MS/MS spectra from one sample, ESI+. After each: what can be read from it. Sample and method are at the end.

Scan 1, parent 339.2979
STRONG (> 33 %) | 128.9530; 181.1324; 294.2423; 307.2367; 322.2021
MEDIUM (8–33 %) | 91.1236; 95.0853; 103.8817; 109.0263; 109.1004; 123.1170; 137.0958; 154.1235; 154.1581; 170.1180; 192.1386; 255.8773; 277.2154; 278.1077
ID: Ion formula probably C20H39N2O2+. A better scan would help confirm this. RT 8.3 min.

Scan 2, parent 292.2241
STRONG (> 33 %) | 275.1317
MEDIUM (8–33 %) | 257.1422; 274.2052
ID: Ion formula probably C18H30NO2+. A better scan would help confirm this. Much of the strong signal is not assigned to this ion. RT 8.5 min.

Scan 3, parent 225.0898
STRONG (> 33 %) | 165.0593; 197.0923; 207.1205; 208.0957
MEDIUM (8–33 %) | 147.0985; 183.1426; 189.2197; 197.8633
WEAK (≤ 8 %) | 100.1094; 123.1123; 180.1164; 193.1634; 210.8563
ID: The ion is C15H13O2+. A better scan would help confirm this. Much of the strong signal is not assigned to this ion. RT 8.7 min.

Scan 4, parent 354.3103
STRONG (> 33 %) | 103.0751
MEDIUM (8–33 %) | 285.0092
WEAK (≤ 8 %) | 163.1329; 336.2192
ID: Reads as siloxane background ion. A better scan would help confirm this. RT 8.8 min.

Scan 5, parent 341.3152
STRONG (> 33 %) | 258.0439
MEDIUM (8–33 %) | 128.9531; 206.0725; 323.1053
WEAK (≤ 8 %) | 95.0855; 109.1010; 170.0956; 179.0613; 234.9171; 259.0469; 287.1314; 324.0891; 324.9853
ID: By mass alone: 95.0855 C7H11+. No confident formula. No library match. RT 8.8 min.

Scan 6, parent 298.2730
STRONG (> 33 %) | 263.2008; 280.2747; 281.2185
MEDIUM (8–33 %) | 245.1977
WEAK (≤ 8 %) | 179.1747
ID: The ion is C18H36NO2+. A better scan would help confirm this. Much of the strong signal is not assigned to this ion. RT 8.9 min.

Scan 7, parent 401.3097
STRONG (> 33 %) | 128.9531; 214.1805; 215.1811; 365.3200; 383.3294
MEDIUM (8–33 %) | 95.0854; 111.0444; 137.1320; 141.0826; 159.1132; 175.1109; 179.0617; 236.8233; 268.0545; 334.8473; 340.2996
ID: By mass alone: 137.1320 C10H17+, 111.0444 C6H7O2+, 95.0854 C7H11+. No confident formula. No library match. RT 9.1 min.

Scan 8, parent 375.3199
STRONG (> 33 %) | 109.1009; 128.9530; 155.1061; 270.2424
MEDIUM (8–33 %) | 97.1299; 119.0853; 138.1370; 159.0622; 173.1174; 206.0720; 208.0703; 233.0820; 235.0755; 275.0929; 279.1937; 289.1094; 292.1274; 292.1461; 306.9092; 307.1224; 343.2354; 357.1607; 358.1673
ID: By mass alone: 173.1174 C9H17O3+, 119.0853 C9H11+, 109.1009 C8H13+. No confident formula. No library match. RT 9.2 min.

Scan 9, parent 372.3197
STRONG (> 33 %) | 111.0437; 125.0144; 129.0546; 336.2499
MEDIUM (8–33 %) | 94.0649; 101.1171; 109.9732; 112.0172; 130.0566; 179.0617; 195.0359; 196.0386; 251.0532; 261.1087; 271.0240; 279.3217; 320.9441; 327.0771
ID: By mass alone: 129.0546 C6H9O3+, 94.0649 C6H8N+. No confident formula. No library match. RT 9.3 min.

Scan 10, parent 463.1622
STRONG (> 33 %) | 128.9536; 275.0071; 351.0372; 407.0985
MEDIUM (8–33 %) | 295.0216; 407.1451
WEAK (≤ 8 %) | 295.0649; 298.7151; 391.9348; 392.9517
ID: Ranked ion formulas (unconfirmed): C17H33N2NaO7PS+ (69% of fragment height). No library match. RT 9.6 min.

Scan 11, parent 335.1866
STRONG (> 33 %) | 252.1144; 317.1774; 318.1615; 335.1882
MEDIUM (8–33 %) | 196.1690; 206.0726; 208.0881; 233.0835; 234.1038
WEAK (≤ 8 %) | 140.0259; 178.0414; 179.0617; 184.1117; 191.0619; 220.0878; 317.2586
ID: Likely formula C19H27ClN2O ([M+H]+, ion C19H28ClN2O+). RT 9.7 min.
Assigned peaks: m/z 335.1882 C19H28ClN2O+ (precursor) | m/z 318.1615 C19H25ClNO+ | m/z 317.1774 C19H26ClN2+ | m/z 252.1144 C14H19ClNO+ | m/z 234.1038 C14H17ClN+ | m/z 233.0835 C13H14ClN2+ | m/z 220.0878 C13H15ClN+ | m/z 208.0881 C12H15ClN+ | m/z 206.0726 C12H13ClN+ | m/z 196.1690 C12H22NO+ | m/z 191.0619 C12H12Cl+ | m/z 184.1117 C13H14N+ | m/z 179.0617 C11H12Cl+ | m/z 178.0414 C10H9ClN+ | m/z 140.0259 C7H7ClN+

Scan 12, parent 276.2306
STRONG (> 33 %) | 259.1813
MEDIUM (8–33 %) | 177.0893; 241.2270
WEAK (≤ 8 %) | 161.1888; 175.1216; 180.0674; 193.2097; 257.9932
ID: The ion is C18H30NO+. A better scan would help confirm this. Much of the strong signal is not assigned to this ion. RT 9.8 min.

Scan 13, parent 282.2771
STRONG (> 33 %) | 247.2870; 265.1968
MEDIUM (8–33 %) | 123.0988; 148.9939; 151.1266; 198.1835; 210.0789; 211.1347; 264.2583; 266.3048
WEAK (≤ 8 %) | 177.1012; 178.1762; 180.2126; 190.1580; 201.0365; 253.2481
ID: Ion formula probably C18H36NO+. Much of the strong signal is not assigned to this ion. RT 9.9 min.

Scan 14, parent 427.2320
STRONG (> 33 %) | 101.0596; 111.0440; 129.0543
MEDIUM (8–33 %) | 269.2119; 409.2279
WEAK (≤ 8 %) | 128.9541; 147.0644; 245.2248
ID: By mass alone: 111.0440 C6H7O2+, 101.0596 C5H9O2+. Ranked ion formulas (unconfirmed): C23H31N4O4+ (71% of fragment height); C22H35O8+ (68% of fragment height). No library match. RT 10.0 min.

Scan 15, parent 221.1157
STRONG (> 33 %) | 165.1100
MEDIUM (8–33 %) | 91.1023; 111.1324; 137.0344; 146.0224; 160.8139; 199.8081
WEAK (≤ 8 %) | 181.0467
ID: The ion is C13H17O3+. A better scan would help confirm this. Much of the strong signal is not assigned to this ion. RT 10.0 min.

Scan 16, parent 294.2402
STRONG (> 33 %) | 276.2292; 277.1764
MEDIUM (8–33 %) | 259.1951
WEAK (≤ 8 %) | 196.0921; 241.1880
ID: The ion is C18H32NO2+. A better scan would help confirm this. Much of the strong signal is not assigned to this ion. RT 10.1 min.

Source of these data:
Organism: Mus musculus
Acquired on: LTQ Orbitrap Velos
Preparation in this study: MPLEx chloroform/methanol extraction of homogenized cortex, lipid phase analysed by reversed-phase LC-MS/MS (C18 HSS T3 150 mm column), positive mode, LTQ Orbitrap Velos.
This injection: treatment: wild-type West Nile virus; method: LC-MS/MS lipidomics, positive mode, C18 150 mm; material: brain cortex; strain: C57BL/6J; extract: MPLEx chloroform/methanol, lipid phase; time: 1 days
Study: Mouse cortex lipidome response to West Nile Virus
